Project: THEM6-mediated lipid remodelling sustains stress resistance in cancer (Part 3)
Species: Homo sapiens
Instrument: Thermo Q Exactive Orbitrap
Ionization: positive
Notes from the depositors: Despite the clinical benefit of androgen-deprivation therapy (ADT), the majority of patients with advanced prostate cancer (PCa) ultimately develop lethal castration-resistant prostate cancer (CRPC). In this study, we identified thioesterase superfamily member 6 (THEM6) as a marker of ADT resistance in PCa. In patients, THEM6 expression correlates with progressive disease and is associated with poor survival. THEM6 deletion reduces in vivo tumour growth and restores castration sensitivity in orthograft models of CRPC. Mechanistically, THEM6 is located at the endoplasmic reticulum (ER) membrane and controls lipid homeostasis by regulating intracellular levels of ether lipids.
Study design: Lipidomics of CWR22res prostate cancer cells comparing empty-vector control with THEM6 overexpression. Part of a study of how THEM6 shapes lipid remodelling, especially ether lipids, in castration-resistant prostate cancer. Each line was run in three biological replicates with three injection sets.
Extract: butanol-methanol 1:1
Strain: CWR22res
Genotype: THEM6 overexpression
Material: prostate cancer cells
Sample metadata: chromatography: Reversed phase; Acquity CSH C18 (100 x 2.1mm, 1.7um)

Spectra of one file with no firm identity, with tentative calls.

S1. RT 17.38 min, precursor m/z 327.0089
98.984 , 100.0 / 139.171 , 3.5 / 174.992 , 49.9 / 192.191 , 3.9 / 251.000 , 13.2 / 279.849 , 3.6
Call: Ion formula probably C9H19Cl3O4P+.
Chance of each structure for C9H18Cl3O4P [M+H]+: Tris(2-chloropropyl) phosphate, CC(Cl)COP(=O)(OCC(C)Cl)OCC(C)Cl, p=39% | Tris(1-chloro-2-propyl)phosphate, CC(CCl)OP(=O)(OC(C)CCl)OC(C)CCl, p=17% | bis(1-chloropropan-2-yl) 2-chloropropyl phosphate, CC(Cl)COP(=O)(OC(C)CCl)OC(C)CCl, p=6% | 1-chloropropan-2-yl bis(2-chloropropyl) phosphate, CC(Cl)COP(=O)(OCC(C)Cl)OC(C)CCl, p=4% | Tris(3-chloropropyl) phosphate, O=P(OCCCCl)(OCCCCl)OCCCCl, p=4% | none of these, p=30%

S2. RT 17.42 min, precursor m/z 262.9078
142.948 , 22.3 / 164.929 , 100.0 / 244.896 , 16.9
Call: Reads as inorganic or metal-containing ion.

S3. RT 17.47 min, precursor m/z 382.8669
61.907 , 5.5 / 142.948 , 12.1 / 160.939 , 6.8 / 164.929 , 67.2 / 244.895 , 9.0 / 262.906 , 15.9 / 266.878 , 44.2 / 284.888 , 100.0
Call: Reads as inorganic or metal-containing ion.

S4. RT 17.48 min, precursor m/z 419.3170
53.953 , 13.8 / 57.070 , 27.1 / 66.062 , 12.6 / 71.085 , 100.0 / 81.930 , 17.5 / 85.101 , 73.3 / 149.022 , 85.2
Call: Tentative formulas, best first: C26H43O4+ 0.38. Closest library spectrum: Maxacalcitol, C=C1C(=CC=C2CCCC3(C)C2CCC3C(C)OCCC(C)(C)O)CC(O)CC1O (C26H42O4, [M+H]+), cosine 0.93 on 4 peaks; too weak to name it.

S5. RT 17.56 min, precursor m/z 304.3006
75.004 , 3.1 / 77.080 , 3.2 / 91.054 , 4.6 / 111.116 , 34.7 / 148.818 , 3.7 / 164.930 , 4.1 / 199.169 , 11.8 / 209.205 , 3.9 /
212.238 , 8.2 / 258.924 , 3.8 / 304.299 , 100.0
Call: Ion formula C21H38N+; adduct and structure open. A better scan would help confirm this.
Annotated peaks: 91.054 C7H7+ | 111.116 C8H15+ | 212.238 C14H30N+ (C7H8 lost) | 304.299 precursor

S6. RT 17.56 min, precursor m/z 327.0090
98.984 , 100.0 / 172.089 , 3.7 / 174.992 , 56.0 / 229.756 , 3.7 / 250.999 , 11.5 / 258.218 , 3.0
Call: Ion formula probably C9H19Cl3O4P+.
Chance of each structure for C9H18Cl3O4P [M+H]+: Tris(2-chloropropyl) phosphate, CC(Cl)COP(=O)(OCC(C)Cl)OCC(C)Cl, p=39% | Tris(1-chloro-2-propyl)phosphate, CC(CCl)OP(=O)(OC(C)CCl)OC(C)CCl, p=17% | bis(1-chloropropan-2-yl) 2-chloropropyl phosphate, CC(Cl)COP(=O)(OC(C)CCl)OC(C)CCl, p=6% | 1-chloropropan-2-yl bis(2-chloropropyl) phosphate, CC(Cl)COP(=O)(OCC(C)Cl)OC(C)CCl, p=4% | Tris(3-chloropropyl) phosphate, O=P(OCCCCl)(OCCCCl)OCCCCl, p=4% | none of these, p=30%

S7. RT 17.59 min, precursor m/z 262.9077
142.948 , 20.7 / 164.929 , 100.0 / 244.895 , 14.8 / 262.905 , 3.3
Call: Reads as inorganic or metal-containing ion.

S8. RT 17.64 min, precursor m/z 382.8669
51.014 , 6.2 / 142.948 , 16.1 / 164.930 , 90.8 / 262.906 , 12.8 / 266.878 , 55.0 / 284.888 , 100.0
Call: Reads as inorganic or metal-containing ion.

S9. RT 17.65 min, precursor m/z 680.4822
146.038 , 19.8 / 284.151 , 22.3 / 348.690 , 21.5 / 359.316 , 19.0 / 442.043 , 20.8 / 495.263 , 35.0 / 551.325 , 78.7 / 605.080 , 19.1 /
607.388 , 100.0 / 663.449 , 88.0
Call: Ion formula probably C42H67NO4P+. Likely class: Organic phosphoric acids and derivatives.
Annotated peaks: 284.151 C15H25O3P+• | 495.263 C30H40O4P+ | 551.325 C34H48O4P+ | 607.388 C38H56O4P+ (C4H11N lost) | 663.449 C42H64O4P+ (NH3 lost)
Chance of each structure for C42H63O4P [M+NH4]+: Tris(2,4-di-tert-butylphenyl)phosphate, CC(C)(C)c1ccc(OP(=O)(Oc2ccc(C(C)(C)C)cc2C(C)(C)C)Oc2ccc(C(C)(C)C)cc2C(C)(C)C)c(C(C)(C)C)c1, p=30% | none of these, p=70%

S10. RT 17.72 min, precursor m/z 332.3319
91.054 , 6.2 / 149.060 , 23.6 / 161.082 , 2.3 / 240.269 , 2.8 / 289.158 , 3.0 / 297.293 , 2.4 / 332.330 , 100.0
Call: Ion formula C23H42N+; adduct and structure open.

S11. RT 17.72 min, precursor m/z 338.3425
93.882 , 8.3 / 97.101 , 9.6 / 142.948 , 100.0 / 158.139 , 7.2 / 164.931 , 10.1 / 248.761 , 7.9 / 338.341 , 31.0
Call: Not annotated.

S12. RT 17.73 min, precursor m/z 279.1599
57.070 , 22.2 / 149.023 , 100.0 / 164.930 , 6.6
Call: Tentatively Dibutyl phthalate, CCCCOC(=O)c1ccccc1C(=O)OCCCC or a related isomer (C16H22O4, [M+H]+). Likely class: Benzene and substituted derivatives.
Annotated peaks: 57.070 C4H9+ | 149.023 C8H5O3+
Chance of each structure for C16H22O4 [M+H]+: Dibutyl phthalate, CCCCOC(=O)c1ccccc1C(=O)OCCCC, p=55% | Diisobutyl phthalate, CC(C)COC(=O)c1ccccc1C(=O)OCC(C)C, p=11% | none of these, p=34%

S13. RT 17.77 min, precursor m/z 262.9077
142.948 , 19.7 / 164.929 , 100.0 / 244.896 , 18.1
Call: Reads as inorganic or metal-containing ion.

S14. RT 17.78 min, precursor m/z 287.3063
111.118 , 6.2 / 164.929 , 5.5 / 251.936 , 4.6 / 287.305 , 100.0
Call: Ion formula probably C17H39N2O+. A better scan would help confirm this.

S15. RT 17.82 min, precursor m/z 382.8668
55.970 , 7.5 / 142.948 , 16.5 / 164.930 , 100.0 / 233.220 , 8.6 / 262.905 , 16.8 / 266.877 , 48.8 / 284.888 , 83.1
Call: Reads as inorganic or metal-containing ion.
